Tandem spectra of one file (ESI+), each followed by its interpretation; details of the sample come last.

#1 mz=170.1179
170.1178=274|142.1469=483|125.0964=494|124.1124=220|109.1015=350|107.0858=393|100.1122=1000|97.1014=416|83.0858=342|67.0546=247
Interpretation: C9H16NO2+; most likely C9H15NO2 as [M+H]+. No structure assigned. Elutes at 152 s.
Assigned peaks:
  67.0546 = C5H7+
  83.0858 = C6H11+
  97.1014 = C7H13+
  100.1122 = C6H14N+
  107.0858 = C8H11+
  109.1015 = C8H13+
  124.1124 = C8H14N+
  125.0964 = C8H13O+
  170.1178 = precursor

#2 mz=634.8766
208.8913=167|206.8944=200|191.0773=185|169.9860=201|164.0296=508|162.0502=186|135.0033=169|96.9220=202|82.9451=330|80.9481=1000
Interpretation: Reads as inorganic or metal-containing ion. Elutes at 15 s.

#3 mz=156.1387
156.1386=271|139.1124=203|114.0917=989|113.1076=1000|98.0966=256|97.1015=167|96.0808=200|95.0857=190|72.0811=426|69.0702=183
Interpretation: C9H18NO+; most likely C9H17NO as [M+H]+. No structure assigned. Elutes at 339 s.
Assigned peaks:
  69.0702 = C5H9+
  72.0811 = C4H10N+
  95.0857 = C7H11+
  96.0808 = C6H10N+
  97.1015 = C7H13+
  98.0966 = C6H12N+
  114.0917 = C6H12NO+
  139.1124 = C9H15O+
  156.1386 = precursor

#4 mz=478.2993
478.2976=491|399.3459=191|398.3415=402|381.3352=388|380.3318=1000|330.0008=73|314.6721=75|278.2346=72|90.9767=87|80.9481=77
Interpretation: Ion formula probably C27H44NO4S+. Class: Steroids and steroid derivatives. Elutes at 223 s.
Assigned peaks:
  380.3318 = C27H42N+
  398.3415 = C27H44NO+
  478.2976 = precursor

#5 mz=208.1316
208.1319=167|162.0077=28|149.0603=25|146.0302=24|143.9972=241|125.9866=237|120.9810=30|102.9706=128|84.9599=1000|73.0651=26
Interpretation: The ion is C10H19NNaO2+. This ion alone may not settle the call. Much of the strong signal is not assigned to this ion. Elutes at 172 s.

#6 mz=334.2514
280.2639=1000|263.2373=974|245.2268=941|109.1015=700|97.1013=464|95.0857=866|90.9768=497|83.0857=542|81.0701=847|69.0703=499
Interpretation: By mass alone: 109.1015 C8H13+, 97.1013 C7H13+, 95.0857 C7H11+, 83.0857 C6H11+, 81.0701 C6H9+, 69.0703 C5H9+. Elutes at 335 s.

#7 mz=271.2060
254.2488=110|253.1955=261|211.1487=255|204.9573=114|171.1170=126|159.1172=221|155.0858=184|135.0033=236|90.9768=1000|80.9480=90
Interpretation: The ion is C19H27O+. Much of the strong signal is not assigned to this ion. Elutes at 330 s.

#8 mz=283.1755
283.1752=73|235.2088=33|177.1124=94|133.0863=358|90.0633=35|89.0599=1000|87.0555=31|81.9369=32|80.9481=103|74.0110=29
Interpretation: Likely Hexaethylene glycol, OCCOCCOCCOCCOCCOCCO (C12H26O7, [M+H]+). Class: Organooxygen compounds. Elutes at 116 s.
Assigned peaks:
  89.0599 = C4H9O2+ (*CCOCCO)
  133.0863 = C6H13O3+ (*CCOCCOCCO)
  177.1124 = C8H17O4+ (*CCOCCOCCOCCO)
  283.1752 = precursor
Structure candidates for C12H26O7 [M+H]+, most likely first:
  Hexaethylene glycol, OCCOCCOCCOCCOCCOCCO, p=0.81
  not listed, p=0.19

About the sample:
Organism: Homo sapiens
Acquired on: Q Exactive
Sample: material: serum
Data set: U19 T1000 Serum Untargeted Metabolomics
